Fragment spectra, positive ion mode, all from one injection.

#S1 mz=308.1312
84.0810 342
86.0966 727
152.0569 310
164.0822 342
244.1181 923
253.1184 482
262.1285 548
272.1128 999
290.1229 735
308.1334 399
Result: Low-mass fragments fit 86.0966 C5H12N+, 84.0810 C5H10N+. Often a marker: 86.0966 (leucine or isoleucine immonium), 84.0810 (lysine or pipecolate immonium); isomers are possible. It comes off at 0.4 min.

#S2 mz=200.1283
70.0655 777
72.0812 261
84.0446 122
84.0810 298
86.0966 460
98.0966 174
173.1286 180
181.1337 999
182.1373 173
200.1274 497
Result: Composition C10H18NO3+; not identified further. It comes off at 0.4 min.
Peaks:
- m/z 70.0655 C4H8N+
- m/z 72.0812 C4H10N+
- m/z 84.0446 C4H6NO+
- m/z 84.0810 C5H10N+
- m/z 86.0966 C5H12N+
- m/z 98.0966 C6H12N+
- m/z 200.1274 C10H18NO3+ (precursor)

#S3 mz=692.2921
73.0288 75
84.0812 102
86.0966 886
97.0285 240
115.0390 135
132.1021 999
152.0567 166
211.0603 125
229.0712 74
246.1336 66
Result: Low-mass fragments fit 115.0390 C5H7O3+, 86.0966 C5H12N+, 84.0812 C5H10N+, 73.0288 C3H5O2+. Often a marker: 86.0966 (leucine or isoleucine immonium); isomers are possible. It comes off at 0.4 min.

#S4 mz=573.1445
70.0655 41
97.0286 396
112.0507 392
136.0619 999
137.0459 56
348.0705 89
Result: Tentatively Nc1ccn(C2OC(CO)C(O)C2OP(=O)(O)OCC2OC(n3cnc4c(N)ncnc43)C(O)C2O)c(=O)n1 or a related isomer (C19H25N8O11P, [M+H]+). Likely class: Pyrimidine nucleotides. It comes off at 0.4 min.
Structure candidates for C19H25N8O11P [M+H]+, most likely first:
- Nc1ccn(C2OC(COP(=O)(O)OC3C(CO)OC(n4cnc5c(N)ncnc54)C3O)C(O)C2O)c(=O)n1: 0.30
- Nc1ccn(C2OC(CO)C(O)C2OP(=O)(O)OCC2OC(n3cnc4c(N)ncnc43)C(O)C2O)c(=O)n1: 0.14
- CpA, Nc1ccn(C2OC(CO)C(OP(=O)(O)OCC3OC(n4cnc5c(N)ncnc54)C(O)C3O)C2O)c(=O)n1: 0.12
- Nc1ccn(C2OC(COP(=O)(O)OC3C(O)C(CO)OC3n3cnc4c(N)ncnc43)C(O)C2O)c(=O)n1: 0.07
- none of these: 0.37
Peaks:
- m/z 70.0655 C4H8N+
- m/z 97.0286 C5H5O2+
- m/z 112.0507 C4H6N3O+
- m/z 136.0619 C5H6N5+
- m/z 137.0459 C5H5N4O+

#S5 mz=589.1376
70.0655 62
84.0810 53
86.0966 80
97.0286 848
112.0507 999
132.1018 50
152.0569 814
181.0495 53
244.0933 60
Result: Tentatively Nc1ccn(C2OC(COP(=O)(O)OC3C(CO)OC(n4cnc5c(=O)[nH]c(N)nc54)C3O)C(O)C2O)c(=O)n1 or a related isomer (C19H25N8O12P, [M+H]+). Likely class: Pyrimidine nucleotides. It comes off at 0.4 min.
Structure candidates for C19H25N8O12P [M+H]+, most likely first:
- Nc1ccn(C2OC(COP(=O)(O)OC3C(CO)OC(n4cnc5c(=O)[nH]c(N)nc54)C3O)C(O)C2O)c(=O)n1: 0.16
- Nc1ccn(C2OC(CO)C(OP(=O)(O)OCC3OC(n4cnc5c(=O)[nH]c(N)nc54)C(O)C3O)C2O)c(=O)n1: 0.06
- N=c1ccn(C2OC(CO)C(O)C2OP(=O)(O)OCC2OC(n3cnc4c(O)nc(=N)[nH]c43)C(O)C2O)c(O)n1: 0.03
- none of these: 0.75
Peaks:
- m/z 70.0655 C4H8N+
- m/z 84.0810 C5H10N+
- m/z 86.0966 C5H12N+
- m/z 97.0286 C5H5O2+
- m/z 112.0507 C4H6N3O+
- m/z 132.1018 C6H14NO2+
- m/z 152.0569 C5H6N5O+

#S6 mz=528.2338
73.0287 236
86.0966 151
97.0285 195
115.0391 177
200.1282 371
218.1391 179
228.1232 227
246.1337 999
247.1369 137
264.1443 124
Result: Low-mass fragments fit 115.0391 C5H7O3+, 86.0966 C5H12N+, 73.0287 C3H5O2+. Often a marker: 86.0966 (leucine or isoleucine immonium); isomers are possible. It comes off at 0.5 min.

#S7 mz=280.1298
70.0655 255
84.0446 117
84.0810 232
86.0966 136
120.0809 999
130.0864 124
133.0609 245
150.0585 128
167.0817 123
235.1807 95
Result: Tentatively Phe-Asn, NC(=O)CC(NC(=O)C(N)Cc1ccccc1)C(=O)O or a related isomer (C13H17N3O4, [M+H]+). Likely class: Carboxylic acids and derivatives. It comes off at 0.5 min.
Structure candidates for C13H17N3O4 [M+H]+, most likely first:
- Phe-Asn, NC(=O)CC(NC(=O)C(N)Cc1ccccc1)C(=O)O: 0.57
- none of these: 0.43
Peaks:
- m/z 70.0655 C4H8N+
- m/z 84.0446 C4H6NO+
- m/z 84.0810 C5H10N+
- m/z 86.0966 C5H12N+
- m/z 130.0864 C6H12NO2+
- m/z 133.0609 C4H9N2O3+
- m/z 167.0817 C8H11N2O2+

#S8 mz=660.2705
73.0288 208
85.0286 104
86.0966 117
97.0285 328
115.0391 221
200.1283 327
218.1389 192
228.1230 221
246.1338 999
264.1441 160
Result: Ranked ion formulas (unconfirmed): C26H46NO18+ 0.74. Under C26H46NO18+: assigned ions: 264.1441 C11H22NO6+, 246.1338 C11H20NO5+, 228.1230 C11H18NO4+, 218.1389 C10H20NO4+, 200.1283 C10H18NO3+, 115.0391 C5H7O3+, 97.0285 C5H5O2+, 85.0286 C4H5O2+, 73.0288 C3H5O2+. It comes off at 0.5 min.

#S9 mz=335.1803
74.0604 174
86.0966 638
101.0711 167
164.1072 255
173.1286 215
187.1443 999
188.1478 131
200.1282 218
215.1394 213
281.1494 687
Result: Losses from the precursor: 3 H2O to 281.1494, C6H10O5 to 173.1286. Low-mass fragments fit 101.0711 C4H9N2O+, 86.0966 C5H12N+, 74.0604 C3H8NO+. Often a marker: 86.0966 (leucine or isoleucine immonium); isomers are possible. Ranked ion formulas (unconfirmed): C14H27N2O7+ 0.47. It comes off at 0.5 min.

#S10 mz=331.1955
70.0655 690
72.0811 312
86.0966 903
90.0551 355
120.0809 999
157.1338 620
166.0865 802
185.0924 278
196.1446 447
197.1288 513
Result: Ion C14H27N4O5+, likely [M+H]+ of C14H26N4O5; structure open. A better scan would help confirm this. It comes off at 0.5 min.
Peaks:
- m/z 70.0655 C4H8N+
- m/z 72.0811 C4H10N+
- m/z 86.0966 C5H12N+
- m/z 90.0551 C3H8NO2+
- m/z 157.1338 C8H17N2O+
- m/z 166.0865 C9H12NO2+
- m/z 185.0924 C8H13N2O3+
- m/z 196.1446 C10H18N3O+
- m/z 197.1288 C10H17N2O2+

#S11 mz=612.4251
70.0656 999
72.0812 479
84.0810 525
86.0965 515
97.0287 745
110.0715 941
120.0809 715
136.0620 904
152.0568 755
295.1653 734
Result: Low-mass fragments fit 86.0965 C5H12N+, 84.0810 C5H10N+, 72.0812 C4H10N+, 70.0656 C4H8N+. Often a marker: 86.0965 (leucine or isoleucine immonium), 84.0810 (lysine or pipecolate immonium), 70.0656 (proline immonium); isomers are possible. It comes off at 0.5 min.

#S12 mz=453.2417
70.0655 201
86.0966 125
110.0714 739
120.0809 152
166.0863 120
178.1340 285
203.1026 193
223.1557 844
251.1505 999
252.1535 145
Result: Low-mass fragments fit 86.0966 C5H12N+, 70.0655 C4H8N+. Often a marker: 70.0655 (proline immonium); isomers are possible. It comes off at 0.6 min.

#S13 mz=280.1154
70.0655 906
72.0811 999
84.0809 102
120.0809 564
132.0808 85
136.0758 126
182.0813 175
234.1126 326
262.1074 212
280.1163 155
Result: Low-mass fragments fit 84.0809 C5H10N+, 72.0811 C4H10N+, 70.0655 C4H8N+. Often a marker: 70.0655 (proline immonium); isomers are possible. Ranked ion formulas (unconfirmed): C12H19NNaO5+ 0.14. It comes off at 0.6 min.

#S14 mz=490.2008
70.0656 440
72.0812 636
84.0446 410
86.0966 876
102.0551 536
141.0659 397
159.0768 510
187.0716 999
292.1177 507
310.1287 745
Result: Low-mass fragments fit 141.0659 C6H9N2O2+, 102.0551 C4H8NO2+, 86.0966 C5H12N+, 84.0446 C4H6NO+, 72.0812 C4H10N+, 70.0656 C4H8N+. Often a marker: 86.0966 (leucine or isoleucine immonium), 84.0446 (glutamate or glutamine fragment), 70.0656 (proline immonium); isomers are possible. It comes off at 0.6 min.

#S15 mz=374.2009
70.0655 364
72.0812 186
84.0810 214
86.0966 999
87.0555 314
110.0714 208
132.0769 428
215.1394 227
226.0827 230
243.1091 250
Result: Low-mass fragments fit 87.0555 C3H7N2O+, 86.0966 C5H12N+, 84.0810 C5H10N+, 72.0812 C4H10N+, 70.0655 C4H8N+. Often a marker: 84.0810 (lysine or pipecolate immonium), 70.0655 (proline immonium); isomers are possible. It comes off at 0.6 min.

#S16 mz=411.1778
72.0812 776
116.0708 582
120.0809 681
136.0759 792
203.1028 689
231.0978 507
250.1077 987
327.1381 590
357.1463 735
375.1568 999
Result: Ion C19H27N2O8+, likely [M+H]+ of C19H26N2O8; structure open. It comes off at 0.7 min.
Structure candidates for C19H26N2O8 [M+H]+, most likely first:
- O=C(O)C1CCCN1C(=O)C(Cc1ccc(O)cc1)NCC1(O)OCC(O)C1O (in silico): 0.17
- none of these: 0.83
Peaks:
- m/z 72.0812 C4H10N+
- m/z 116.0708 C5H10NO2+
- m/z 136.0759 C8H10NO+
- m/z 203.1028 C8H15N2O4+
- m/z 231.0978 C9H15N2O5+
- m/z 250.1077 C13H16NO4+
- m/z 357.1463 C19H21N2O5+ (loss of 3 H2O)
- m/z 375.1568 C19H23N2O6+ (loss of 2 H2O)

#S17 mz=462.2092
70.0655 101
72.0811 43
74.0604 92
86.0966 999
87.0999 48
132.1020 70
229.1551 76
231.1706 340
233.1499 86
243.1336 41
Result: Low-mass fragments fit 86.0966 C5H12N+, 74.0604 C3H8NO+, 70.0655 C4H8N+. Often a marker: 86.0966 (leucine or isoleucine immonium); isomers are possible. Ranked ion formulas (unconfirmed): C19H32N3O10+ 0.30. It comes off at 0.7 min.

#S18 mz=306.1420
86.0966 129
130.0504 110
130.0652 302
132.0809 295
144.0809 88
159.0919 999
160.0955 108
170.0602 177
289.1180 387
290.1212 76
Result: Ranked ion formulas (unconfirmed): C13H21N3NaO4+ 0.56. Top candidate: [M+Na]+ of C13H21N3O4. Under C13H21N3NaO4+: assigned ions: 289.1180 C13H18N2NaO4+, 170.0602 C11H8NO+, 159.0919 C10H11N2+, 144.0809 C10H10N+, 132.0809 C9H10N+, 130.0652 C9H8N+, 130.0504 C5H8NO3+, 86.0966 C5H12N+. It comes off at 0.7 min.

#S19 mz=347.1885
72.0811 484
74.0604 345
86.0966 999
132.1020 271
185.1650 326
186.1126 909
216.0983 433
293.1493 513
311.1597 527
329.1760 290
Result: Low-mass fragments fit 86.0966 C5H12N+, 74.0604 C3H8NO+, 72.0811 C4H10N+. Often a marker: 86.0966 (leucine or isoleucine immonium); isomers are possible. It comes off at 0.8 min.

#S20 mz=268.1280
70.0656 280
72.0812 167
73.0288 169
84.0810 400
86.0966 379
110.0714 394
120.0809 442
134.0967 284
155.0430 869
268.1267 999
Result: Ion C10H19N3NaO4+, likely [M+Na]+ of C10H19N3O4; structure open. Another ion of the same compound would help confirm this. It comes off at 0.8 min.
Peaks:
- m/z 70.0656 C4H8N+
- m/z 72.0812 C4H10N+
- m/z 73.0288 C3H5O2+
- m/z 84.0810 C5H10N+
- m/z 86.0966 C5H12N+
- m/z 110.0714 C5H8N3+
- m/z 134.0967 C9H12N+
- m/z 155.0430 C4H8N2NaO3+
- m/z 268.1267 C10H19N3NaO4+ (precursor)

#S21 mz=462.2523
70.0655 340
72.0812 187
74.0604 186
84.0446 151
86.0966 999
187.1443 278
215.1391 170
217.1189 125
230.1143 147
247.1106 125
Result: Low-mass fragments fit 86.0966 C5H12N+, 84.0446 C4H6NO+, 74.0604 C3H8NO+, 72.0812 C4H10N+, 70.0655 C4H8N+. Often a marker: 86.0966 (leucine or isoleucine immonium), 84.0446 (glutamate or glutamine fragment), 70.0655 (proline immonium); isomers are possible. It comes off at 0.8 min.

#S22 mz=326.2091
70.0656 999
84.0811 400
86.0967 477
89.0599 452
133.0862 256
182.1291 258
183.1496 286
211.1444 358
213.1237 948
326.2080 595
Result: Ion C16H28N3O4+, likely [M+H]+ of C16H27N3O4; structure open. It comes off at 0.9 min.
Structure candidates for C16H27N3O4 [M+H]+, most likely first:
- Ile-Pro-Pro, CCC(C)C(N)C(=O)N1CCCC1C(=O)N1CCCC1C(=O)O: 0.09
- Leu-Pro-Pro, CC(C)CC(N)C(=O)N1CCCC1C(=O)N1CCCC1C(=O)O: 0.09
- none of these: 0.82
Peaks:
- m/z 70.0656 C4H8N+
- m/z 84.0811 C5H10N+
- m/z 86.0967 C5H12N+
- m/z 182.1291 C9H16N3O+
- m/z 183.1496 C10H19N2O+
- m/z 211.1444 C11H19N2O2+
- m/z 213.1237 C10H17N2O3+
- m/z 326.2080 C16H28N3O4+ (precursor)

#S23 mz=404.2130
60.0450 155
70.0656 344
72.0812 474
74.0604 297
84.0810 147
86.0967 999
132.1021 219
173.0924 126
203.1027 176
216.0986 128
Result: Low-mass fragments fit 86.0967 C5H12N+, 84.0810 C5H10N+, 74.0604 C3H8NO+, 72.0812 C4H10N+, 70.0656 C4H8N+, 60.0450 C2H6NO+. Often a marker: 86.0967 (leucine or isoleucine immonium), 70.0656 (proline immonium); isomers are possible. It comes off at 0.9 min.

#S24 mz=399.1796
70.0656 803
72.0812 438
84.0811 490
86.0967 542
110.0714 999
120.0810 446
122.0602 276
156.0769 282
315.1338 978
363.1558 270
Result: Low-mass fragments fit 86.0967 C5H12N+, 84.0811 C5H10N+, 72.0812 C4H10N+, 70.0656 C4H8N+. Often a marker: 86.0967 (leucine or isoleucine immonium), 84.0811 (lysine or pipecolate immonium), 70.0656 (proline immonium); isomers are possible. It comes off at 0.9 min.

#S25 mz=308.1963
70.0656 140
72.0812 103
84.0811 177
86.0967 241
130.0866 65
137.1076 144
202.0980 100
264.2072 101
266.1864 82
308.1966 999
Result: Ion C16H26N3O3+, likely [M+H]+ of C16H25N3O3; structure open. Likely class: Carboxylic acids and derivatives. It comes off at 0.9 min.
Peaks:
- m/z 70.0656 C4H8N+
- m/z 72.0812 C4H10N+
- m/z 84.0811 C5H10N+
- m/z 86.0967 C5H12N+
- m/z 130.0866 C6H12NO2+
- m/z 137.1076 C8H13N2+
- m/z 202.0980 C13H14O2+•
- m/z 264.2072 C15H26N3O+ (loss of CO2)
- m/z 266.1864 C14H24N3O2+ (loss of C2H2O)
- m/z 308.1966 C16H26N3O3+ (precursor)

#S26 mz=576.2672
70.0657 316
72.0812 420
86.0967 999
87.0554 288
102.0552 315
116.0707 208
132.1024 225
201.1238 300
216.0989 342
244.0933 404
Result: Best ion formula, uncertain: C27H38N5O9+. It comes off at 0.9 min.
Peaks:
- m/z 70.0657 C4H8N+
- m/z 72.0812 C4H10N+
- m/z 86.0967 C5H12N+
- m/z 87.0554 C3H7N2O+
- m/z 102.0552 C4H8NO2+
- m/z 116.0707 C5H10NO2+
- m/z 132.1024 C6H14NO2+
- m/z 201.1238 C9H17N2O3+
- m/z 216.0989 C8H14N3O4+
- m/z 244.0933 C9H14N3O5+

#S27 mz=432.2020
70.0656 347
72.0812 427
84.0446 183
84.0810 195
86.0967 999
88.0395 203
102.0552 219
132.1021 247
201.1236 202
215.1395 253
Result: Low-mass fragments fit 102.0552 C4H8NO2+, 88.0395 C3H6NO2+, 86.0967 C5H12N+, 84.0810 C5H10N+, 84.0446 C4H6NO+, 72.0812 C4H10N+, 70.0656 C4H8N+. Often a marker: 86.0967 (leucine or isoleucine immonium), 84.0810 (lysine or pipecolate immonium), 84.0446 (glutamate or glutamine fragment); isomers are possible. It comes off at 1.0 min.

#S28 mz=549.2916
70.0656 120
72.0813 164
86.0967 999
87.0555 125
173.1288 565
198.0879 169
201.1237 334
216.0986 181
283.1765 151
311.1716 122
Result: Low-mass fragments fit 87.0555 C3H7N2O+, 86.0967 C5H12N+, 72.0813 C4H10N+, 70.0656 C4H8N+. Often a marker: 86.0967 (leucine or isoleucine immonium); isomers are possible. It comes off at 1.0 min.

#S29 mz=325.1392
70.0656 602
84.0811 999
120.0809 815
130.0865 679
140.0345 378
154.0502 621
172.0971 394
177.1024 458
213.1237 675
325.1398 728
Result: Low-mass fragments fit 140.0345 C6H6NO3+, 84.0811 C5H10N+, 70.0656 C4H8N+. Often a marker: 84.0811 (lysine or pipecolate immonium), 70.0656 (proline immonium); isomers are possible. Ranked ion formulas (unconfirmed): C15H21N2O6+ 0.46. It comes off at 1.0 min.

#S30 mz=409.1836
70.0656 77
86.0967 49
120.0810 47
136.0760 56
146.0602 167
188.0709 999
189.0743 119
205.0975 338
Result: Low-mass fragments fit 70.0656 C4H8N+. It comes off at 1.0 min.

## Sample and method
Species: Mus musculus
Instrument: QExactive
Run details: time: 1 week; strain: DBA/2J; material: feces
Data set: Mouse Paroxetine administration
Tags: fecal metabolome, paroxetine, mouse
Repository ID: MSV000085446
